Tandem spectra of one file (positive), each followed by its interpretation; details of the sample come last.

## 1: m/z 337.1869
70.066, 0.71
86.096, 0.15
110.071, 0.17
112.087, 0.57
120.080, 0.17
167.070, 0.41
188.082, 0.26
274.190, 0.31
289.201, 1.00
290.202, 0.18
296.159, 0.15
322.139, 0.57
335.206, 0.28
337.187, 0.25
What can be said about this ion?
Likely calcium adduct ion: CaC18H33OS+. Estimated probability 0.51. Elutes at 2.8 min.

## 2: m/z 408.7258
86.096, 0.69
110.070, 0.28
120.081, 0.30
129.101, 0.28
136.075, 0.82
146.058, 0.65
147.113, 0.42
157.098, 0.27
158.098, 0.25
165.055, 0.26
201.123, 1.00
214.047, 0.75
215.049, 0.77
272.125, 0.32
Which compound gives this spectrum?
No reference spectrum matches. No formula scored well. Low-mass fragments fit 120.081 C8H10N+, 86.096 C5H12N+. Elutes at 2.9 min.

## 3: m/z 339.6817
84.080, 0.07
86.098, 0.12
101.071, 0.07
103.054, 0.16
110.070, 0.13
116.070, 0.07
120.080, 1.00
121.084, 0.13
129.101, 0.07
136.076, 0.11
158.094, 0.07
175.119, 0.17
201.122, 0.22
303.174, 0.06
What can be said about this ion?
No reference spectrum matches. No formula scored well. Low-mass fragments fit 136.076 C8H10NO+, 120.080 C8H10N+, 116.070 C5H10NO2+, 110.070 C5H8N3+, 103.054 C8H7+, 101.071 C4H9N2O+, 84.080 C5H10N+. Elutes at 2.9 min.

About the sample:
Source: Mus musculus
Mass spectrometer: maXis
Preparation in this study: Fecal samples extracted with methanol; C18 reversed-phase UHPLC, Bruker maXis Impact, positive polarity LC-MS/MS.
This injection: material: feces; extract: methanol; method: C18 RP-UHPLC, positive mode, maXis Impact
Dataset: SEED Mouse Fecal
